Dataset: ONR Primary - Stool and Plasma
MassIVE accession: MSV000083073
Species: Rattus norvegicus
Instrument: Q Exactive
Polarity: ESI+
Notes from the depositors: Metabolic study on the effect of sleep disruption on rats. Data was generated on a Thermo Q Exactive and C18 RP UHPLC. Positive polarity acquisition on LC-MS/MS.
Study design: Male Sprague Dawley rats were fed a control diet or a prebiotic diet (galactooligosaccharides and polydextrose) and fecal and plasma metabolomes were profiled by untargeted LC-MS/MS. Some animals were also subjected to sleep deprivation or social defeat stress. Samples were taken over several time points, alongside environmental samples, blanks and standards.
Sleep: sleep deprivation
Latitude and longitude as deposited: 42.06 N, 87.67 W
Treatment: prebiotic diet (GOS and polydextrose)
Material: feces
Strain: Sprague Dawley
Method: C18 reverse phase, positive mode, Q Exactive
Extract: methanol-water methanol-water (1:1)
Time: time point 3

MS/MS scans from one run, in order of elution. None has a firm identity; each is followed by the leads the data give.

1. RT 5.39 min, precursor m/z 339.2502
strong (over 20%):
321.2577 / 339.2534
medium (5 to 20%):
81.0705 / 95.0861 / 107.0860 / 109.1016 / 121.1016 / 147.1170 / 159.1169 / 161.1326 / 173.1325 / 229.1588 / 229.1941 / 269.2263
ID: Tentative composition C18H36NaO4+. This spectrum alone may not be enough to confirm it. (p = 0.70).
Chance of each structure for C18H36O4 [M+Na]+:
9,10-Dihydroxystearic acid, CCCCCCCCC(O)C(O)CCCCCCCC(=O)O: 0.13
other: 0.87

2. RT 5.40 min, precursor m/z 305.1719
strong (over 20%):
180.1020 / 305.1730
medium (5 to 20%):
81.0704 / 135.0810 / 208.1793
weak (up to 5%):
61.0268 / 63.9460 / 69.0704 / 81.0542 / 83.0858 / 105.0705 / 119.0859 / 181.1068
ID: Tentative composition C16H26NaO4+. This ion alone may not settle the call.

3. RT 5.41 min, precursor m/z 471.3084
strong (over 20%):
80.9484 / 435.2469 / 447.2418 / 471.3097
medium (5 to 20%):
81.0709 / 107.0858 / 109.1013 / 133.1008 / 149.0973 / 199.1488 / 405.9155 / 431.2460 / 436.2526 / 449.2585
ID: Tentative composition C27H44NaO5+. Much of the strong signal is not assigned to this ion.

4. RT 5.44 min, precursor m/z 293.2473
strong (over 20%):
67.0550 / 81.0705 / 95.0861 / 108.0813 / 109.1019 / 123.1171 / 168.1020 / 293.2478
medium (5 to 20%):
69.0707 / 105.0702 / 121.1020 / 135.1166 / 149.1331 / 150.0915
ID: Composition C19H33O2+; not identified further. (p = 0.93)

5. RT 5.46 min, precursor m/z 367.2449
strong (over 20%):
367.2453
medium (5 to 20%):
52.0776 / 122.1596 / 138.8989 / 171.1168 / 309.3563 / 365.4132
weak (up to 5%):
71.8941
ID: Tentative composition C19H36NaO5+. A better scan would help confirm this.

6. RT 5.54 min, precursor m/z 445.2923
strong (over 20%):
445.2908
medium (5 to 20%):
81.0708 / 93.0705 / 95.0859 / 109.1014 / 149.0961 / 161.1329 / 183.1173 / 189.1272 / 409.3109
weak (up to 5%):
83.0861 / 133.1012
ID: Low-mass fragments fit 161.1329 C12H17+, 133.1012 C10H13+, 109.1014 C8H13+, 95.0859 C7H11+, 93.0705 C7H9+, 83.0861 C6H11+. Formula: undetermined. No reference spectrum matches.

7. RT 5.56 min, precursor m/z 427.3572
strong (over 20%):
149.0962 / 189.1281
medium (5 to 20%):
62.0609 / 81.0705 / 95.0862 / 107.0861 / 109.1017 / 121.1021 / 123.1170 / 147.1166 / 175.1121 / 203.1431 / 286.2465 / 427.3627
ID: Assigned ions: 189.1281 C13H17O+, 149.0962 C10H13O+. Ion C29H47O2+, likely [M+H]+ of C29H46O2; structure open. Likely class: Prenol lipids. (p = 0.83).
Chance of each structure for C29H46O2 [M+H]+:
CC(C)=CCCC(C)=CCCC(C)CCCC1(C)CCc2c(C)c(O)c(C)c(C)c2O1: 0.14
CC(=CCCC1(C)CCc2c(C)cc(C)c(C)c2O1)CCC=C(C)CCCC(C)CO (in silico): 0.09
other: 0.77

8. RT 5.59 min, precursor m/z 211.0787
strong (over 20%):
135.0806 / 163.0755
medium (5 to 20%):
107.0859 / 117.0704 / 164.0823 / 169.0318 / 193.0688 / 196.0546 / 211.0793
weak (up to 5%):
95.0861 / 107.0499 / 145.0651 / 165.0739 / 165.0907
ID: Precursor loses CH4S to 163.0755. Assigned ions: 163.0755 C10H11O2+, 135.0806 C9H11O+, 107.0859 C8H11+. Ion C11H15O2S+, likely [M+H]+ of C11H14O2S; structure open. (p = 0.81)

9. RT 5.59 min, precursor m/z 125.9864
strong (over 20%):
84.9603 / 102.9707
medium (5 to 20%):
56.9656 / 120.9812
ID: Reads as calcium adduct ion (CaC3H4NO2+). (p = 0.65)

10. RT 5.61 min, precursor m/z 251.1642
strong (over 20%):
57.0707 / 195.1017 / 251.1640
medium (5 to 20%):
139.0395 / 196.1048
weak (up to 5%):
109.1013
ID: Precursor loses C4H8 to 195.1017. Fragments: 195.1017 C11H15O3+, 139.0395 C7H7O3+, 57.0707 C4H9+. [M+H]+ of C15H22O3, probably 3,5-Di-Tert-Butyl-4-Hydroxybenzoic Acid, CC(C)(C)c1cc(C(=O)O)cc(C(C)(C)C)c1O. Likely class: Benzene and substituted derivatives. (p = 0.71).
Chance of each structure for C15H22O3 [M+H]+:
3,5-Di-Tert-Butyl-4-Hydroxybenzoic Acid, CC(C)(C)c1cc(C(=O)O)cc(C(C)(C)C)c1O: 0.71
other: 0.29

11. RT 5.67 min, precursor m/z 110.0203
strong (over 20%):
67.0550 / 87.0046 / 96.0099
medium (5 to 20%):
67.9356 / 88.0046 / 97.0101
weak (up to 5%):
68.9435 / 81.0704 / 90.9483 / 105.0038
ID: Reads as magnesium adduct ion (MgC2H4N3O+). A better scan would help confirm this. (p = 0.90)

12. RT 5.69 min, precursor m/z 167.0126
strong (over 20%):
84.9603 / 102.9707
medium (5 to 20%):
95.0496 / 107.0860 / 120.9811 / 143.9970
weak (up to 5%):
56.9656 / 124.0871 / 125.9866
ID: Likely inorganic or metal-containing ion. (p = 0.80)

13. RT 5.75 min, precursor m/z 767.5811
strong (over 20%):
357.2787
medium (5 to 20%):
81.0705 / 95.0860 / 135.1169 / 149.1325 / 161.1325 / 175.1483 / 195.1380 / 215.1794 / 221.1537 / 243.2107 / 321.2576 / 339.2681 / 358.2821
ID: Peaks explained: 357.2787 C24H37O2+, 339.2681 C24H35O+. Tentatively CC(CCC(=O)OC1CCC2(C)C(CCC3C2CC(O)C2(C)C(C(C)CCC(=O)O)CCC32)C1)C1CCC2C3CCC4CC(O)CCC4(C)C3CC(O)C12C or a related isomer (C48H78O7, [M+H]+). Likely class: Steroids and steroid derivatives. (p = 0.51)

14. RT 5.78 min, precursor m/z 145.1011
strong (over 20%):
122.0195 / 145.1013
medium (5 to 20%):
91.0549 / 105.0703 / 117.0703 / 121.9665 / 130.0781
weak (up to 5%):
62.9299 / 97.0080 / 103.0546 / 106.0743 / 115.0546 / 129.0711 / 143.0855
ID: Precursor loses C2H4 to 117.0703. Composition C11H13+; not identified further. (p = 1.00).
Chance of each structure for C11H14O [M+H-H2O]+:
4-methyl-1,2,3,4-tetrahydronaphthalen-1-ol, CC1CCC(O)c2ccccc21: 0.07
1-methyl-3,4-dihydro-2H-naphthalen-1-ol, CC1(O)CCCc2ccccc21: 0.07
2,2-dimethyl-1,3-dihydroinden-1-ol, CC1(C)Cc2ccccc2C1O: 0.03
other: 0.83

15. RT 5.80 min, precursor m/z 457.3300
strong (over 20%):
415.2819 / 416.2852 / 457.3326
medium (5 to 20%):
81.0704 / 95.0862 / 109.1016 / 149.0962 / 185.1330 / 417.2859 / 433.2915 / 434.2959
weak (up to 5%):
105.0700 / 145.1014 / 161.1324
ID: Fragments: 415.2819 C24H40NaO4+, 149.0962 C10H13O+. Tentative composition C27H46NaO4+. (p = 0.58).
Chance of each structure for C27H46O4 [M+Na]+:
CC(C)OC1CC2CC(O)CCC2(C)C2CCC3(C)C(C(C)CCC(=O)O)CCC3C12: 0.04
CC(C)OC(=O)CCC(C)C1CCC2C3C(O)CC4CC(O)CCC4(C)C3CCC12C: 0.03
CC(C)OC(=O)CCC(C)C1CCC2C3CCC4CC(O)CCC4(C)C3CC(O)C12C (in silico): 0.03
other: 0.90

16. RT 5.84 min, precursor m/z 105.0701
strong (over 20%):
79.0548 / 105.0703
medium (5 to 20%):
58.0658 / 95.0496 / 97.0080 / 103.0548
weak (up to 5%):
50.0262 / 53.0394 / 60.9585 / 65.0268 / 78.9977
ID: Composition C8H9+; not identified further.

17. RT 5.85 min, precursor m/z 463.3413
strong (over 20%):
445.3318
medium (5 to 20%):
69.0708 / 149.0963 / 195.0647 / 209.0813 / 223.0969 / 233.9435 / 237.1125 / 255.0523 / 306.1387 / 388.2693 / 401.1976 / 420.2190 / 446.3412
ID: Precursor loses H2O to 445.3318. Fragments: 445.3318 C28H45O4+, 237.1125 C13H17O4+, 69.0708 C5H9+. Tentative composition C28H47O5+. (p = 0.66)

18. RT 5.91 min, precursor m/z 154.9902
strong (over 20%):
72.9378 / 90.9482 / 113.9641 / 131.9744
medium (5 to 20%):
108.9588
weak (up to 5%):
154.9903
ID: Likely inorganic or metal-containing ion. (p = 0.80)

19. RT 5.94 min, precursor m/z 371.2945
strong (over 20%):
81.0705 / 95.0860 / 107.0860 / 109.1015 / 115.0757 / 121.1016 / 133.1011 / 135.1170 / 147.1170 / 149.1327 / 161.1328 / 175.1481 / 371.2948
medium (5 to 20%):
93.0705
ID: Peaks explained: 161.1328 C12H17+, 147.1170 C11H15+, 135.1170 C10H15+. [M+H-2H2O]+ of C25H42O4; probably Methyl Deoxycholate, COC(=O)CCC(C)C1CCC2C3CCC4CC(O)CCC4(C)C3CC(O)C12C or a near isomer. Likely class: Steroids and steroid derivatives. (p = 0.84).
Chance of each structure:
Methyl Deoxycholate, COC(=O)CCC(C)C1CCC2C3CCC4CC(O)CCC4(C)C3CC(O)C12C as [M+H-2H2O]+: 0.25
COC(=O)CCC(C)C1CCC2C3C(O)CC4CC(O)CCC4(C)C3CCC12C as [M+H-2H2O]+: 0.06
COC(=O)CCC(C)C1CCC2C3CCC4C=CCCC4(C)C3CC(O)C12C as [M+H-H2O]+: 0.05
COC(=O)CCC(C)C1CCC2C3CCC4CC(O)CCC4(C)C3C(O)CC12C as [M+H-2H2O]+: 0.05
CC(CCC(=O)O)C1(C)CCC2C3C(O)CC4CC(O)CCC4(C)C3CCC21C as [M+H-2H2O]+: 0.03
other: 0.56

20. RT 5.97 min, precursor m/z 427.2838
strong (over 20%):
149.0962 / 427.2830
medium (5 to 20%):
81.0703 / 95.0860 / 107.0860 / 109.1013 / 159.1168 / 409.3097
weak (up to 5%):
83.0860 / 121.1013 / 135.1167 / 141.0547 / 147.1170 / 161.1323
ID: Tentative composition C27H39O4+. (p = 0.73)

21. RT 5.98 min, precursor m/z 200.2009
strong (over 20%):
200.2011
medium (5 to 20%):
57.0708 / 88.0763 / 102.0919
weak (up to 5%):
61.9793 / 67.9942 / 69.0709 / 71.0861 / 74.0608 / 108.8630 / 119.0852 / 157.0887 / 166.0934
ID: [M+H]+ of C12H25NO; probably Dodecanamide, CCCCCCCCCCCC(N)=O or a near isomer. Likely class: Fatty Acyls. (p = 0.73).
Chance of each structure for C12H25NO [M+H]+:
Dodecanamide, CCCCCCCCCCCC(N)=O: 0.73
other: 0.27

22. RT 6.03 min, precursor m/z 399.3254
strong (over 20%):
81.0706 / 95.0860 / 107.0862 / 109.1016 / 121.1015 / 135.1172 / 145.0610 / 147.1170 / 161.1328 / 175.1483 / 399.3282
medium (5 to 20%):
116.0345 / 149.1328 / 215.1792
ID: Fragments: 161.1328 C12H17+, 95.0860 C7H11+. Composition C27H43O2+; not identified further. Likely class: Steroids and steroid derivatives. (p = 1.00).
Chance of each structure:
3beta,7beta-Dihydroxy-5beta-cholestan-26-oic acid, CC(CCCC(C)C1CCC2C3C(O)CC4CC(O)CCC4(C)C3CCC12C)C(=O)O as [M+H-2H2O]+: 0.11
3-hydroxy-5-cholestenoic acid, CC(CCCC(C)C1CCC2C3CC=C4CC(O)CCC4(C)C3CCC12C)C(=O)O as [M+H-H2O]+: 0.10
other: 0.79

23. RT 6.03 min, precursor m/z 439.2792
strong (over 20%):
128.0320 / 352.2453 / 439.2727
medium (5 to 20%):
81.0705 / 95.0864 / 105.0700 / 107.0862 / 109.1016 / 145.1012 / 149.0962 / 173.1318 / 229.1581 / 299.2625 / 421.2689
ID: Precursor loses H2O to 421.2689. Low-mass fragments fit 149.0962 C10H13O+, 145.1012 C11H13+, 109.1016 C8H13+, 107.0862 C8H11+, 105.0700 C8H9+, 95.0864 C7H11+, 81.0705 C6H9+. Formula: undetermined. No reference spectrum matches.

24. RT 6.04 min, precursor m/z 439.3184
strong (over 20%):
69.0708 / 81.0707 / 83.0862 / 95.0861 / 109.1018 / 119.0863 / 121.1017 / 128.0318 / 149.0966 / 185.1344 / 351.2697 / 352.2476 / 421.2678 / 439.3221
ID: Low-mass fragments fit 149.0966 C10H13O+, 121.1017 C9H13+, 119.0863 C9H11+, 109.1018 C8H13+, 95.0861 C7H11+, 83.0862 C6H11+, 81.0707 C6H9+. Formula: undetermined. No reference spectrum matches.

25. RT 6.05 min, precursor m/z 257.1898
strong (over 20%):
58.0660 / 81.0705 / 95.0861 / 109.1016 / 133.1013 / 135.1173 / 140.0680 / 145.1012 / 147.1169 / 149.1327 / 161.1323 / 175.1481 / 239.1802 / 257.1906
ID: Precursor loses H2O to 239.1802. Fragments: 239.1802 C18H23+, 109.1016 C8H13+. Composition C18H25O+; not identified further. (p = 1.00).
Chance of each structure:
Nandrolone, CC12CCC3C4CCC(=O)C=C4CCC3C1CCC2O as [M+H-H2O]+: 0.20
CC12CCc3c(ccc4c3CCCC4)C1CCC2O as [M+H]+: 0.13
OC12CC3C4CC5C6CC7CC5C(C4C1)C(C7)(C2)C63 as [M+H]+: 0.06
CC12CCCC1c1ccc3c(c1CC2)CCC(O)C3 as [M+H]+: 0.06
Cc1ccc2c(c1)CCC1C(C)(C=O)CCCC21C as [M+H]+ (in silico): 0.03
other: 0.52

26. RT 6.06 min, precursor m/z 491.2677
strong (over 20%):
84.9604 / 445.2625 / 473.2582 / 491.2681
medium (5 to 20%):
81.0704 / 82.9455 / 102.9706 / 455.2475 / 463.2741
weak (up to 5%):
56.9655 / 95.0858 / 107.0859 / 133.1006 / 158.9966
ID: Precursor loses H2O to 473.2582, CO to 463.2741, 2 H2O to 455.2475, CH2O2 to 445.2625. Low-mass fragments fit 107.0859 C8H11+, 95.0858 C7H11+, 81.0704 C6H9+. Formula: undetermined. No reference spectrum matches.

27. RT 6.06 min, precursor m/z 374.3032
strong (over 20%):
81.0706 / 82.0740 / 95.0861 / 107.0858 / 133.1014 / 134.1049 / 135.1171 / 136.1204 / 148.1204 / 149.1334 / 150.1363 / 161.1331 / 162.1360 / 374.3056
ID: Low-mass fragments fit 161.1331 C12H17+, 149.1334 C11H17+, 135.1171 C10H15+, 133.1014 C10H13+, 107.0858 C8H11+, 95.0861 C7H11+, 81.0706 C6H9+. Formula: undetermined. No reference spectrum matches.

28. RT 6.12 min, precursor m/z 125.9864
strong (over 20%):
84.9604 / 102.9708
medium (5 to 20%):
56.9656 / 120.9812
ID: Reads as calcium adduct ion (CaC3H4NO2+). (p = 0.65)

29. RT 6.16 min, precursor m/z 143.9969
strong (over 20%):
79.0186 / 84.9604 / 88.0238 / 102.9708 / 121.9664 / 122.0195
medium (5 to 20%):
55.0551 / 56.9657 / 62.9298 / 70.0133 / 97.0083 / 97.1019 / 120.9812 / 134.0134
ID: Low-mass fragments fit 79.0186 C5H3O+. Formula: undetermined. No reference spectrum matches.
